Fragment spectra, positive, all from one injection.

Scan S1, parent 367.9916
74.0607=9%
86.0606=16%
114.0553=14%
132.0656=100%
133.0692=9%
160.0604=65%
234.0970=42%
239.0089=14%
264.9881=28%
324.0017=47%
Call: Likely iron adduct ion: FeC9H14NO11+. A better scan would help confirm this. Estimated probability 0.80. It comes off at 89 s.

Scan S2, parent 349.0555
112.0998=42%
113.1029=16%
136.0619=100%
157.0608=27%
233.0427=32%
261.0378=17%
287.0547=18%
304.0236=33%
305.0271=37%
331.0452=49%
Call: Losses from the precursor: H2O to 331.0452. By mass alone: 136.0619 C5H6N5+. It comes off at 93 s.

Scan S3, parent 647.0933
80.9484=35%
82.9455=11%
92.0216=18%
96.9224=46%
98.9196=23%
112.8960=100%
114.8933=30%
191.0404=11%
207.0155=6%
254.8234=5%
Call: Reads as inorganic or metal-containing ion. Estimated probability 0.65. It comes off at 95 s.

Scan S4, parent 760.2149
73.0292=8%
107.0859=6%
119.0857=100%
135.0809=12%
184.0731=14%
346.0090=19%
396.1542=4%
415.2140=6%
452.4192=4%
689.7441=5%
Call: By mass alone: 135.0809 C9H11O+, 119.0857 C9H11+, 107.0859 C8H11+. It comes off at 144 s.

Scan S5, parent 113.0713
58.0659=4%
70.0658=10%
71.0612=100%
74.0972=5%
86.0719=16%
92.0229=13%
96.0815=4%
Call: Best ion formula, uncertain: C5H9N2O+. Estimated probability 0.72. It comes off at 95 s.
Assigned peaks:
  m/z 58.0659 C3H8N+ (C2HNO lost)
  m/z 70.0658 C4H8N+ (HNCO lost)
  m/z 71.0612 C3H7N2+ (C2H2O lost)

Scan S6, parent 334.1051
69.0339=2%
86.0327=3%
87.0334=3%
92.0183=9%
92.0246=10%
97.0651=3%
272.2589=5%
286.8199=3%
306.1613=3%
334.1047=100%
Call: The ion is C18H17NNaO4+. Another ion of the same compound would help confirm this. It comes off at 123 s.

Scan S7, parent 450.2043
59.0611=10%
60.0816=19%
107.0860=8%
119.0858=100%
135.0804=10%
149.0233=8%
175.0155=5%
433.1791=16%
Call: Losses from the precursor: NH3 to 433.1791. By mass alone: 119.0858 C9H11+, 107.0860 C8H11+. It comes off at 154 s.

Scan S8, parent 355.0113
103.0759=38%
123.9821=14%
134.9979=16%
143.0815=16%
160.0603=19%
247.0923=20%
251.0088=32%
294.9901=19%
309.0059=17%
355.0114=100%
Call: Losses from the precursor: CH2O2 to 309.0059, C2H4O2 to 294.9901. By mass alone: 103.0759 C5H11O2+. It comes off at 90 s.

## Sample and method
Mass spectrometer: Q-Exactive MS
Study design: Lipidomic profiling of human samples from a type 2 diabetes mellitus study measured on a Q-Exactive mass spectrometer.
This injection: run type: pooled QC
Project: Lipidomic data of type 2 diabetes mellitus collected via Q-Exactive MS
Tags: metabolomics
Accession: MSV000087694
